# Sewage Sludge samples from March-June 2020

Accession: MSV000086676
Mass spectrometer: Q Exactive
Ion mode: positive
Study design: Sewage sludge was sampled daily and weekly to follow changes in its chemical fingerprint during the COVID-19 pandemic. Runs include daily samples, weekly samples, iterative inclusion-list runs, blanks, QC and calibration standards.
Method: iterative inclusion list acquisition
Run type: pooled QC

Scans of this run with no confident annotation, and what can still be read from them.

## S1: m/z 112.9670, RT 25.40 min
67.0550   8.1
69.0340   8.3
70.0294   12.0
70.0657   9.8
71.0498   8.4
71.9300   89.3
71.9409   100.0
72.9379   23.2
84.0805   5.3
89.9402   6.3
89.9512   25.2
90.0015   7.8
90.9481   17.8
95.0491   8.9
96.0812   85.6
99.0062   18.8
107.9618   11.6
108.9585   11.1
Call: Likely inorganic or metal-containing ion. A better scan would help confirm this.

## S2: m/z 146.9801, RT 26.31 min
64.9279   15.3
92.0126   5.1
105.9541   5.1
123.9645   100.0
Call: Likely magnesium adduct ion: MgC2H4N2O2Cl+.

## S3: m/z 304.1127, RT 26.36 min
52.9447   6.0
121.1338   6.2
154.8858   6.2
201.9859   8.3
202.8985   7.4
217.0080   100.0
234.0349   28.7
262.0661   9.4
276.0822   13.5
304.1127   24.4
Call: [M+H]+ of C13H22NO3PS; probably Fenamiphos, CCOP(=O)(NC(C)C)Oc1ccc(SC)c(C)c1 or a near isomer. Class: Thiophenols.
Chance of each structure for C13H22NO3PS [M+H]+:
  0.34 Fenamiphos, CCOP(=O)(NC(C)C)Oc1ccc(SC)c(C)c1
  0.06 CCOP(=S)(NC(C)C)Oc1ccc(C)cc1OC (in silico)
  0.60 something else
Peaks:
  m/z 217.0080 C8H10O3PS+ (C5H13N lost)
  m/z 234.0349 C8H13NO3PS+ (C5H10 lost)
  m/z 262.0661 C10H17NO3PS+ (C3H6 lost)
  m/z 276.0822 C11H19NO3PS+ (C2H4 lost)
  m/z 304.1127 C13H23NO3PS+ precursor
